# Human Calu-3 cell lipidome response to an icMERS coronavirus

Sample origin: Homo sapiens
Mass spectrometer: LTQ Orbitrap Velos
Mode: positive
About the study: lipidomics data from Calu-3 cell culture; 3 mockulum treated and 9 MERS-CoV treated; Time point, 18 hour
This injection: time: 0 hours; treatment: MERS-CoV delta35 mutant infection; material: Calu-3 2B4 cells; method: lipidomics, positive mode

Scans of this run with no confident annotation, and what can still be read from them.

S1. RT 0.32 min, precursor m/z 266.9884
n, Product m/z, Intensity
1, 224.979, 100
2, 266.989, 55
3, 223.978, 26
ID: Reads as inorganic or metal-containing ion.

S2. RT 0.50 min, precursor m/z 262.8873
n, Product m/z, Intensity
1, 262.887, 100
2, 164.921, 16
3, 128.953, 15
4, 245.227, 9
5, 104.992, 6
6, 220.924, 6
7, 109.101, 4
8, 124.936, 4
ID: Reads as inorganic or metal-containing ion.

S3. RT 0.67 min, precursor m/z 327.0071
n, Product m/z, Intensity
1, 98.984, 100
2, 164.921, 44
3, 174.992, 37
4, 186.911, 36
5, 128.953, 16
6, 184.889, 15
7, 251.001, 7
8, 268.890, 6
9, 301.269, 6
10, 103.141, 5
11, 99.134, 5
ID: Tentative composition C9H19Cl3O4P+.

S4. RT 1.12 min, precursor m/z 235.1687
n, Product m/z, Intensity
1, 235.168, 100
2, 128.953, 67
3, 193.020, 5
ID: Tentative composition C15H23O2+. This scan alone may not settle the call.

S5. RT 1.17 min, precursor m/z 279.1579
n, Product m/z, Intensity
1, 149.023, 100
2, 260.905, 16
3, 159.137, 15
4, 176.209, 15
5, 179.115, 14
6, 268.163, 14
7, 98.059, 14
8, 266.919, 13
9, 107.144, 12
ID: Ion C16H23O4+, likely [M+H]+ of C16H22O4; structure open.
Possible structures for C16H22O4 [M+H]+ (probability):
- Octyl hydrogen phthalate, CCCCCCCCOC(=O)c1ccccc1C(=O)O (0.15)
- Diisobutyl phthalate, CC(C)COC(=O)c1ccccc1C(=O)OCC(C)C (0.04)
- Dibutyl phthalate, CCCCOC(=O)c1ccccc1C(=O)OCCCC (0.03)
- something else (0.78)

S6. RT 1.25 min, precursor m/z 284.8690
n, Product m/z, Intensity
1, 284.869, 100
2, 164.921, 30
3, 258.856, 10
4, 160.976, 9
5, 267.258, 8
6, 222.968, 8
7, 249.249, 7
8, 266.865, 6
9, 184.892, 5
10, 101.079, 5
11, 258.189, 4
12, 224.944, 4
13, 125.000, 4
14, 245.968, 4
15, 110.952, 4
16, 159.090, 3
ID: Reads as inorganic or metal-containing ion.

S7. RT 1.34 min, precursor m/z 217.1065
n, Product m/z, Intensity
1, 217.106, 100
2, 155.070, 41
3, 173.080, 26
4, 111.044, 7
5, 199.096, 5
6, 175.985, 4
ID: Mass differences fit H2O to 199.096. Formula candidates: C10H17O5+ (89% of fragment height). If right, neutral C10H16O5, [M+H]+. If C10H17O5+: peaks explained: 173.080 C8H13O4+, 155.070 C8H11O3+.

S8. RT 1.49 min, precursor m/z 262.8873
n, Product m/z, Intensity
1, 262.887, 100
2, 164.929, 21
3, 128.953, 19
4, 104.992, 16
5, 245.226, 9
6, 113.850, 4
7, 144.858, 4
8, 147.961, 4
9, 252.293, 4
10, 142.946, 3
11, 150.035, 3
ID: Reads as inorganic or metal-containing ion.

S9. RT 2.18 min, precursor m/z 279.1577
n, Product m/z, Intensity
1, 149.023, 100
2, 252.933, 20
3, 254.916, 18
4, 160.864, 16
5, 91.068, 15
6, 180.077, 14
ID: Ion C16H23O4+, likely [M+H]+ of C16H22O4; structure open.
Possible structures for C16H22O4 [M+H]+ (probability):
- Octyl hydrogen phthalate, CCCCCCCCOC(=O)c1ccccc1C(=O)O (0.17)
- Diisobutyl phthalate, CC(C)COC(=O)c1ccccc1C(=O)OCC(C)C (0.05)
- Dibutyl phthalate, CCCCOC(=O)c1ccccc1C(=O)OCCCC (0.05)
- something else (0.73)

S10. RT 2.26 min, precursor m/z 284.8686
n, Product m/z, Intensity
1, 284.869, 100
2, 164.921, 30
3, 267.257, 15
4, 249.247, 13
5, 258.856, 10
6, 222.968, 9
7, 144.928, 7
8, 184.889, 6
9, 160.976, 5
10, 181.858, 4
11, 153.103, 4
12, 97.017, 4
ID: Reads as inorganic or metal-containing ion.

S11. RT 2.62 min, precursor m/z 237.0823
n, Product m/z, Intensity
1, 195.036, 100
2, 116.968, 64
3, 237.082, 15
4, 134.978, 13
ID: Reads as calcium adduct ion (CaC8H21O3S+).

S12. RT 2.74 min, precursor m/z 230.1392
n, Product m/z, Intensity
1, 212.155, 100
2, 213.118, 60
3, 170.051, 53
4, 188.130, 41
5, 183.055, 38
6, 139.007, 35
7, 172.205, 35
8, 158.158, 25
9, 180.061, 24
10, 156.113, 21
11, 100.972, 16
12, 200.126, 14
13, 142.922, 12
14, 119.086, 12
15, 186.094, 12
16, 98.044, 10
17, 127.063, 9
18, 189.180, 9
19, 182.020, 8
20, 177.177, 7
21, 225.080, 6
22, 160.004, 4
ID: Mass differences fit C2H2O to 188.130.

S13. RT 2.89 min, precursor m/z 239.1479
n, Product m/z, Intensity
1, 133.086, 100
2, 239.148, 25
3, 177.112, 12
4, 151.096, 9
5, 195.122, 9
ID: Tentatively pentaethylene glycol, OCCOCCOCCOCCOCCO (C10H22O6, [M+H]+). Class: Organooxygen compounds.
Possible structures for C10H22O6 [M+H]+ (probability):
- pentaethylene glycol, OCCOCCOCCOCCOCCO (0.68)
- something else (0.32)

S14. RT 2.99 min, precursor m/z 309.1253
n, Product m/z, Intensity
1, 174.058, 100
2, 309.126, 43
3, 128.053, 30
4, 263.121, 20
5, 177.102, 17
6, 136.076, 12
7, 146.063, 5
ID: Mass differences fit CH2O2 to 263.121. Fragments: 263.121 C14H19N2OS+, 177.102 C10H13N2O+, 174.058 C7H12NO2S+, 128.053 C6H10NS+. Likely benzylpenilloic acid, CC1(C)SC(CNC(=O)Cc2ccccc2)NC1C(=O)O (C15H20N2O3S, [M+H]+).
Possible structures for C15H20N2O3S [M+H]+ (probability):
- benzylpenilloic acid, CC1(C)SC(CNC(=O)Cc2ccccc2)NC1C(=O)O (0.76)
- something else (0.24)

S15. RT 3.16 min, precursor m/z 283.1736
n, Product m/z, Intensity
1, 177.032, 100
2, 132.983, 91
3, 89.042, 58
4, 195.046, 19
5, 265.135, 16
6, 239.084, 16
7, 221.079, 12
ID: The ion is C12H27O7+. This scan alone may not settle the call. Much of the strong signal is not assigned to this ion.

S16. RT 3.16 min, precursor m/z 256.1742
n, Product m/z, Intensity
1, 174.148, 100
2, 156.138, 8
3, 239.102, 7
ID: Fragments with one fitting formula: 156.138 C9H18NO+.

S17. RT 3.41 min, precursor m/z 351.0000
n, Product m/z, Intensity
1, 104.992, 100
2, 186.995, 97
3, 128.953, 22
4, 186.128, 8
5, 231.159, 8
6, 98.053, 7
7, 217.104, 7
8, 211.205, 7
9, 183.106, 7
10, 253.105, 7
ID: Reads as salt cluster ion (C8H12O8Na5+).

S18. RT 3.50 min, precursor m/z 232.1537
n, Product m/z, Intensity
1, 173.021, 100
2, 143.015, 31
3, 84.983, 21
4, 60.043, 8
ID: Tentative composition C11H22NO4+. This scan alone may not settle the call. Much of the strong signal is not assigned to this ion.

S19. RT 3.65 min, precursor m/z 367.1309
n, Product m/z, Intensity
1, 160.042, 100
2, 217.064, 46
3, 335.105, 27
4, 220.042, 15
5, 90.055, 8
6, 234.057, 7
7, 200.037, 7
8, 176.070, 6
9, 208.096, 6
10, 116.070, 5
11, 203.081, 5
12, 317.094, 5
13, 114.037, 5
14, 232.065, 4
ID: Mass differences fit CH4O to 335.105. Likely COC(=O)C(NC(=O)Cc1ccccc1)C1NC(C(=O)O)C(C)(C)S1 (C17H22N2O5S, [M+H]+).
Possible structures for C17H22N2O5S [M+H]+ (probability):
- COC(=O)C(NC(=O)Cc1ccccc1)C1NC(C(=O)O)C(C)(C)S1 (0.72)
- something else (0.28)
